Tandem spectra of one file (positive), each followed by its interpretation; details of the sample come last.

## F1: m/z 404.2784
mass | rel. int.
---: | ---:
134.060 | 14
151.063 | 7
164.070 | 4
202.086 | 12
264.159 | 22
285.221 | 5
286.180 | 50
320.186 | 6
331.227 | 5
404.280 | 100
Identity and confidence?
Ion formula probably C24H38NO4+. Confidence 0.68. Observed at 367 s.
Peaks: m/z 134.060 C8H8NO+ | m/z 151.063 C8H9NO2+• | m/z 164.070 C9H10NO2+ | m/z 202.086 C12H12NO2+ | m/z 264.159 C15H22NO3+ loss of C9H16O | m/z 285.221 C20H29O+ loss of C4H9NO3 | m/z 286.180 C18H24NO2+ loss of C6H14O2 | m/z 320.186 C18H26NO4+ loss of C6H12 | m/z 331.227 C21H31O3+ loss of C3H7NO | m/z 404.280 C24H38NO4+ precursor

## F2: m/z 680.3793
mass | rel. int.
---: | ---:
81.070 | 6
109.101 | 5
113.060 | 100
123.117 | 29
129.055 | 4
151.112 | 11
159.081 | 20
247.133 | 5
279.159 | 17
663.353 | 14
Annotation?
Losses from the precursor: NH3 to 663.353. Tentative formulas, best first: C39H54NO9+ (score 0.72, explains 100%); C31H58N3O11S+ (score 0.10, explains 100%). If C39H54NO9+: assigned ions: 663.353 C39H51O9+, 279.159 C16H23O4+, 247.133 C15H19O3+, 159.081 C11H11O+, 151.112 C10H15O+, 129.055 C6H9O3+, 123.117 C9H15+, 113.060 C6H9O2+, 109.101 C8H13+, 81.070 C6H9+. Observed at 408 s.

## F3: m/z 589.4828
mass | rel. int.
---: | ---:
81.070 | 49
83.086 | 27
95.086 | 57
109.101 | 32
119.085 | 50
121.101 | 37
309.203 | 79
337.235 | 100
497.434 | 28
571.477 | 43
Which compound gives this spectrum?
Small ions: 121.101 C9H13+, 119.085 C9H11+, 109.101 C8H13+, 95.086 C7H11+, 83.086 C6H11+, 81.070 C6H9+. Observed at 426 s.

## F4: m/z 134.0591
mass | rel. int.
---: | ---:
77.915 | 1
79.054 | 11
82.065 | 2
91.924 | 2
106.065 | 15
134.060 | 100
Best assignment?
Losses from the precursor: CO to 106.065. Small ions: 106.065 C7H8N+, 82.065 C5H8N+, 79.054 C6H7+. Observed at 379 s.

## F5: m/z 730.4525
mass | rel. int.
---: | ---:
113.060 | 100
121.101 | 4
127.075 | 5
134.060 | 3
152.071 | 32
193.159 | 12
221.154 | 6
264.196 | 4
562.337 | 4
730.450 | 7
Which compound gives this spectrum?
Ion formula probably C41H64NO10+. Confidence 0.51. Observed at 420 s.
Peaks: m/z 113.060 C6H9O2+ | m/z 127.075 C7H11O2+ | m/z 152.071 C8H10NO2+ | m/z 193.159 C13H21O+ | m/z 221.154 C14H21O2+ | m/z 264.196 C16H26NO2+ | m/z 562.337 C31H48NO8+ loss of C10H16O2 | m/z 730.450 C41H64NO10+ precursor

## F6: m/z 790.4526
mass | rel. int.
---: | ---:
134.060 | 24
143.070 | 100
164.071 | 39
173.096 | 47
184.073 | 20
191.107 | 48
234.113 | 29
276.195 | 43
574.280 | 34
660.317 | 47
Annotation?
Small ions: 143.070 C7H11O3+. Observed at 411 s.

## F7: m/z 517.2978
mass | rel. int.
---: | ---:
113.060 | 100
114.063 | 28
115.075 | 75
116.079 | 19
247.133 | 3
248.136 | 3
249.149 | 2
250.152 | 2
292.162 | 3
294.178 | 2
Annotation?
Small ions: 115.075 C6H11O2+, 113.060 C6H9O2+. Observed at 364 s.

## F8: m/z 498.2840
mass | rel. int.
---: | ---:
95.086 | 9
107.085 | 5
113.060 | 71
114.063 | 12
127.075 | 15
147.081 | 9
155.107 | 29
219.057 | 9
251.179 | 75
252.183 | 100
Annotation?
Ion formula probably C29H40NO6+. This scan alone may not settle the call. Confidence 0.84. Observed at 367 s.
Peaks: m/z 95.086 C7H11+ | m/z 107.085 C8H11+ | m/z 113.060 C6H9O2+ | m/z 127.075 C7H11O2+ | m/z 147.081 C10H11O+ | m/z 155.107 C9H15O2+ | m/z 251.179 C19H23+

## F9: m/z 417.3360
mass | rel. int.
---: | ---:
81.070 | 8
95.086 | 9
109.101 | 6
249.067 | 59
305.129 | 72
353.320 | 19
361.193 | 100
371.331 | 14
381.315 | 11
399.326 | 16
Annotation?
The ion is C27H45O3+. Much of the strong signal is not assigned to this ion. Observed at 402 s.

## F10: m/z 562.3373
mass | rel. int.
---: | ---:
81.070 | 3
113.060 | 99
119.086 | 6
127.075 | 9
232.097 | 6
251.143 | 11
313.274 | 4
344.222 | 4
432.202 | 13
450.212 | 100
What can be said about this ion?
Ion formula probably C31H48NO8+. Confidence 0.53. Observed at 400 s.
Peaks: m/z 113.060 C6H9O2+ | m/z 119.086 C9H11+ | m/z 127.075 C7H11O2+ | m/z 232.097 C13H14NO3+ | m/z 251.143 C18H19O+ | m/z 313.274 C19H37O3+ | m/z 344.222 C21H30NO3+ | m/z 432.202 C23H30NO7+ loss of C8H18O | m/z 450.212 C23H32NO8+ loss of C8H16

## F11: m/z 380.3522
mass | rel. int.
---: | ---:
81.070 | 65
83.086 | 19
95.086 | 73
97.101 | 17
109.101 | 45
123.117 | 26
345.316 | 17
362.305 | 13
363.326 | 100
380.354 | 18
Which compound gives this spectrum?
C24H46NO2+; most likely C24H42O2 as [M+NH4]+. No structure assigned. Confidence 0.84. Observed at 396 s.
Peaks: m/z 81.070 C6H9+ | m/z 83.086 C6H11+ | m/z 95.086 C7H11+ | m/z 97.101 C7H13+ | m/z 109.101 C8H13+ | m/z 123.117 C9H15+ | m/z 345.316 C24H41O+ loss of H2O + NH3 | m/z 363.326 C24H43O2+ loss of NH3 | m/z 380.354 C24H46NO2+ precursor

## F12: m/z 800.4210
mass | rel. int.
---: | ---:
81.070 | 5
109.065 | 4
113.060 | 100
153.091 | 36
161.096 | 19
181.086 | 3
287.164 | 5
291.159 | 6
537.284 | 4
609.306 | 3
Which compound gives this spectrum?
Ion formula probably C43H62NO13+. Confidence 0.51. Observed at 384 s.
Peaks: m/z 81.070 C6H9+ | m/z 113.060 C6H9O2+ | m/z 153.091 C9H13O2+ | m/z 161.096 C11H13O+ | m/z 287.164 C18H23O3+ | m/z 291.159 C17H23O4+

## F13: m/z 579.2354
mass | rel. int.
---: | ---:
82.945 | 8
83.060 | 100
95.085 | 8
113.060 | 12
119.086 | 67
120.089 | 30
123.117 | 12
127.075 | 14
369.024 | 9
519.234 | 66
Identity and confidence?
Small ions: 123.117 C9H15+, 119.086 C9H11+, 113.060 C6H9O2+, 95.085 C7H11+, 83.060 C4H7N2+. Observed at 361 s.

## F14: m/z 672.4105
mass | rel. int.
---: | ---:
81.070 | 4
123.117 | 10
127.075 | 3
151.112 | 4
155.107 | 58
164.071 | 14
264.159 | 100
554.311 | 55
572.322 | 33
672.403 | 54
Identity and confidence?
Tentative formulas, best first: C38H58NO9+ (score 0.57, explains 100%). If C38H58NO9+: assigned ions: 572.322 C32H46NO8+, 554.311 C32H44NO7+, 264.159 C15H22NO3+, 164.071 C9H10NO2+, 155.107 C9H15O2+, 151.112 C10H15O+, 123.117 C9H15+. Observed at 418 s.

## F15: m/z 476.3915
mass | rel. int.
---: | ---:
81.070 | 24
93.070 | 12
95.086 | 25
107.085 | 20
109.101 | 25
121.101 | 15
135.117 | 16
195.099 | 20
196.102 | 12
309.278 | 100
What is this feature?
Small ions: 135.117 C10H15+, 121.101 C9H13+, 109.101 C8H13+, 107.085 C8H11+, 95.086 C7H11+, 93.070 C7H9+, 81.070 C6H9+. Observed at 409 s.

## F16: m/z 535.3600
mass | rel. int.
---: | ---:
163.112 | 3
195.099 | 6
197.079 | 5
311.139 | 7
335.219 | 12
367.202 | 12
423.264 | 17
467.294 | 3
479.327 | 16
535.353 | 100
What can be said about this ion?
Small ions: 163.112 C11H15O+. Observed at 407 s.

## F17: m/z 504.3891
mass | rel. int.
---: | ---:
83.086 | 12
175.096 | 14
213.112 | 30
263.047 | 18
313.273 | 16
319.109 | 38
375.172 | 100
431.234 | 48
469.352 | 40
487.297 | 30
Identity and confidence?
The ion is C27H54NO7+. This scan alone may not settle the call. Much of the strong signal is not assigned to this ion. Observed at 402 s.

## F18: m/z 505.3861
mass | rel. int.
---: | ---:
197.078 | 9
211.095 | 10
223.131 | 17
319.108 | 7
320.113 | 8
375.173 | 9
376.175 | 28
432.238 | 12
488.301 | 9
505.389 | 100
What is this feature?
Unknown. Observed at 416 s.

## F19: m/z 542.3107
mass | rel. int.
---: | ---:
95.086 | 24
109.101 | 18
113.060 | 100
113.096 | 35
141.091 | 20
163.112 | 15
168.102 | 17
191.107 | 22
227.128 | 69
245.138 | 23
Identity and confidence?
C31H44NO7+; most likely C31H40O7 as [M+NH4]+. No structure assigned. This scan alone may not settle the call. Confidence 0.74. Observed at 373 s.
Peaks: m/z 95.086 C7H11+ | m/z 109.101 C8H13+ | m/z 113.060 C6H9O2+ | m/z 113.096 C7H13O+ | m/z 141.091 C8H13O2+ | m/z 163.112 C11H15O+ | m/z 168.102 C9H14NO2+ | m/z 191.107 C12H15O2+ | m/z 227.128 C12H19O4+ | m/z 245.138 C12H21O5+

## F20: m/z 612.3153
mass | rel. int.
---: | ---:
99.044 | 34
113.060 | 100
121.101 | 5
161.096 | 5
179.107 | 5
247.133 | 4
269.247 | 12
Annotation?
Small ions: 113.060 C6H9O2+, 99.044 C5H7O2+. Tentative formulas, best first: C34H46NO9+ (score 0.46, explains 100%); C27H51NO12P+ (score 0.22, explains 100%). Observed at 373 s.

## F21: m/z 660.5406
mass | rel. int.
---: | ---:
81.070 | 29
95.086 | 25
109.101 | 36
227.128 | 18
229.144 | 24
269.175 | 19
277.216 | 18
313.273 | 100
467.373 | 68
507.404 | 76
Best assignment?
Small ions: 109.101 C8H13+, 95.086 C7H11+, 81.070 C6H9+. Observed at 424 s.

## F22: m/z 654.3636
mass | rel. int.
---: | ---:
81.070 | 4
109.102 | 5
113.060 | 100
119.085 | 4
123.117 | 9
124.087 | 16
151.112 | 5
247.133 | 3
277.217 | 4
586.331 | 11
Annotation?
Ion formula probably C37H52NO9+. Confidence 0.65. Observed at 387 s.
Peaks: m/z 81.070 C6H9+ | m/z 109.102 C8H13+ | m/z 113.060 C6H9O2+ | m/z 119.085 C9H11+ | m/z 123.117 C9H15+ | m/z 151.112 C10H15O+ | m/z 277.217 C18H29O2+

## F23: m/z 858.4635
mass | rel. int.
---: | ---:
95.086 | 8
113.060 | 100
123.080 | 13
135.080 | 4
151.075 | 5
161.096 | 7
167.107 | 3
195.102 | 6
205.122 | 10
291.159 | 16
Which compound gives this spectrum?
Small ions: 123.080 C8H11O+, 113.060 C6H9O2+, 95.086 C7H11+. Observed at 389 s.

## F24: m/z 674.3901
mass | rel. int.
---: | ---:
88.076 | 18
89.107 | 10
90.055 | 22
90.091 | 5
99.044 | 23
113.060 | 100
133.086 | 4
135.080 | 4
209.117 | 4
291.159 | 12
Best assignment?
Ion formula probably C37H56NO10+. Likely class: Benzene and substituted derivatives. Confidence 0.81. Observed at 354 s.
Peaks: m/z 99.044 C5H7O2+ | m/z 113.060 C6H9O2+ | m/z 135.080 C9H11O+ | m/z 291.159 C17H23O4+

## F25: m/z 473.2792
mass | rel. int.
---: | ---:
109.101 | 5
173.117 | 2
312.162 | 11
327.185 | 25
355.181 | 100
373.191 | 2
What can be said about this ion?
Ion formula probably C30H37N2O3+. Confidence 0.70. Observed at 404 s.
Peaks: m/z 109.101 C8H13+ | m/z 312.162 C22H20N2+• | m/z 327.185 C23H23N2+ loss of C7H14O3 | m/z 355.181 C24H23N2O+ loss of C6H14O2

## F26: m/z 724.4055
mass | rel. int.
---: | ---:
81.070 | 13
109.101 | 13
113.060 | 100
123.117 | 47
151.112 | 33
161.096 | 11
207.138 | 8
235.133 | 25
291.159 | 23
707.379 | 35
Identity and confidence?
Losses from the precursor: NH3 to 707.379. Tentative formulas, best first: C41H58NO10+ (score 0.67, explains 100%). If right, neutral C41H54O10, [M+NH4]+. If C41H58NO10+: fragments: 707.379 C41H55O10+, 291.159 C17H23O4+, 235.133 C14H19O3+, 207.138 C13H19O2+, 161.096 C11H13O+, 151.112 C10H15O+, 123.117 C9H15+, 113.060 C6H9O2+, 109.101 C8H13+, 81.070 C6H9+. Observed at 408 s.

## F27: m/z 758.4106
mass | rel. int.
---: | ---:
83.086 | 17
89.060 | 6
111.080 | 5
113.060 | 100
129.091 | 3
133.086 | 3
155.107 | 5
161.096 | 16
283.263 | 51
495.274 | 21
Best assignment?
Tentative formulas, best first: C41H60NO12+ (score 0.60, explains 94%). If C41H60NO12+: fragments: 495.274 C30H39O6+, 283.263 C18H35O2+, 161.096 C11H13O+, 155.107 C9H15O2+, 113.060 C6H9O2+, 111.080 C7H11O+, 83.086 C6H11+. Observed at 391 s.

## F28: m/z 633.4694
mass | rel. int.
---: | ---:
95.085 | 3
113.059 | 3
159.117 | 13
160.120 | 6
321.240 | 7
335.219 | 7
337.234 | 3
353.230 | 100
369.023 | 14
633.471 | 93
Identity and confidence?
C36H66NaO7+; most likely C36H66O7 as [M+Na]+. No structure assigned. Likely class: Fatty Acyls. Confidence 0.84. Observed at 409 s.
Ranked candidates for C36H66O7 [M+Na]+: CCCCCCC(O)CC=CCCCCCCCC(=O)OOOC(=O)CCCCCCCC=CCC(O)CCCCCC 0.16 | CCCCCC=CCC(O)C(O)CCCCCCCC(=O)OOC(=O)CCCCCCCC=CCC(O)CCCCCC (in silico) 0.14 | not listed 0.70
Peaks: m/z 159.117 C12H15+ | m/z 321.240 C18H34NaO3+ | m/z 335.219 C18H32NaO4+ | m/z 353.230 C18H34NaO5+ | m/z 633.471 C36H66NaO7+ precursor

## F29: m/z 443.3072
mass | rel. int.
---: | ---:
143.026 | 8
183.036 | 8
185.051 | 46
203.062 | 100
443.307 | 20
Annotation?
Tentative formulas, best first: C28H44O2P+ (score 0.87, explains 95%). Observed at 413 s.

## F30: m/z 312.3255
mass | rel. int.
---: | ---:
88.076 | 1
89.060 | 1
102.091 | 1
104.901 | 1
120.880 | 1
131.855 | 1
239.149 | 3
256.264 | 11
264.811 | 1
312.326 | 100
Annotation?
C20H42NO+; most likely C20H41NO as [M+H]+. No structure assigned. Confidence 0.95. Observed at 420 s.
Ranked candidates for C20H41NO [M+H]+: Palmitamide, N-isobutyl-, CCCCCCCCCCCCCCCC(=O)NCC(C)C 0.10 | N-butylhexadecanamide, CCCCCCCCCCCCCCCC(=O)NCCCC 0.05 | not listed 0.85
Peaks: m/z 88.076 C4H10NO+ | m/z 102.091 C5H12NO+ | m/z 256.264 C16H34NO+ loss of C4H8 | m/z 312.326 C20H42NO+ precursor

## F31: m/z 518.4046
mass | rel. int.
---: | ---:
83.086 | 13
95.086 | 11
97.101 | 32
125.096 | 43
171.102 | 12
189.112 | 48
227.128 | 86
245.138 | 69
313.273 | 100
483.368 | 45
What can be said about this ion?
Ion formula probably C28H56NO7+. Observed at 406 s.
Peaks: m/z 83.086 C6H11+ | m/z 95.086 C7H11+ | m/z 97.101 C7H13+ | m/z 125.096 C8H13O+ | m/z 171.102 C9H15O3+ | m/z 189.112 C9H17O4+ | m/z 227.128 C12H19O4+ | m/z 245.138 C12H21O5+ | m/z 313.273 C19H37O3+ | m/z 483.368 C28H51O6+ loss of H2O + NH3

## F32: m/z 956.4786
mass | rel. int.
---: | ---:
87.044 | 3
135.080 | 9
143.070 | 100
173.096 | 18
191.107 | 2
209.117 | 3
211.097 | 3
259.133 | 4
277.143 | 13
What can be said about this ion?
C54H70NO14+; most likely C54H66O14 as [M+NH4]+. No structure assigned. Likely class: Benzene and substituted derivatives. Confidence 0.79. Observed at 375 s.
Peaks: m/z 135.080 C9H11O+ | m/z 143.070 C7H11O3+ | m/z 173.096 C12H13O+ | m/z 259.133 C16H19O3+ | m/z 277.143 C16H21O4+

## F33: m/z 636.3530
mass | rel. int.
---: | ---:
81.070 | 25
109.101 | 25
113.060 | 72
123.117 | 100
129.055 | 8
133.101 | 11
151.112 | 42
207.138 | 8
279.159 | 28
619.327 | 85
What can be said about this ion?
Losses from the precursor: NH3 to 619.327. Tentative formulas, best first: C37H50NO8+ (score 0.83, explains 100%). If right, neutral C37H46O8, [M+NH4]+. If C37H50NO8+: fragments: 619.327 C37H47O8+, 279.159 C16H23O4+, 207.138 C13H19O2+, 151.112 C10H15O+, 133.101 C10H13+, 129.055 C6H9O3+, 123.117 C9H15+, 113.060 C6H9O2+, 109.101 C8H13+, 81.070 C6H9+. Observed at 412 s.

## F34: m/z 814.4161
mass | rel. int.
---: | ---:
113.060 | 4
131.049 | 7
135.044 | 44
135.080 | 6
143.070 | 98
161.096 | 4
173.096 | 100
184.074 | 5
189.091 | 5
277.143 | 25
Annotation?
Tentatively C=C(C)C(=O)OCC(O)COc1ccc(C(C)(C)c2ccc(OCC(O)COc3ccc(C(C)(C)c4ccc(OCC(O)COC(=O)C(=C)C)cc4)cc3)cc2)cc1 (C47H56O11, [M+NH4]+). Likely class: Benzene and substituted derivatives. Confidence 0.60. Observed at 369 s.
Ranked candidates for C47H56O11 [M+NH4]+: C=C(C)C(=O)OCC(O)COc1ccc(C(C)(C)c2ccc(OCC(O)COc3ccc(C(C)(C)c4ccc(OCC(O)COC(=O)C(=C)C)cc4)cc3)cc2)cc1 0.60 | C=CCC(=O)OCC(O)COc1ccc(C(C)(C)c2ccc(OCC(O)COc3ccc(C(C)(C)c4ccc(OCC(O)COC(=O)CC=C)cc4)cc3)cc2)cc1 (in silico) 0.04 | not listed 0.36
Peaks: m/z 113.060 C6H9O2+ | m/z 131.049 C9H7O+ | m/z 135.044 C8H7O2+ | m/z 135.080 C9H11O+ | m/z 143.070 C7H11O3+ | m/z 161.096 C11H13O+ | m/z 173.096 C12H13O+ | m/z 189.091 C12H13O2+ | m/z 277.143 C16H21O4+

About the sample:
Source: Homo sapiens
Instrument: Q Exactive
Preparation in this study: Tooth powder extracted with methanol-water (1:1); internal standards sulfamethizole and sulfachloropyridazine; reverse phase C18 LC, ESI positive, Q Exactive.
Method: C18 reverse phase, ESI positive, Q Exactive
Material: tooth powder
Extract: methanol-water (1:1)
Clinical group: no disease reported
Data set: phase2 1000 teeth
MassIVE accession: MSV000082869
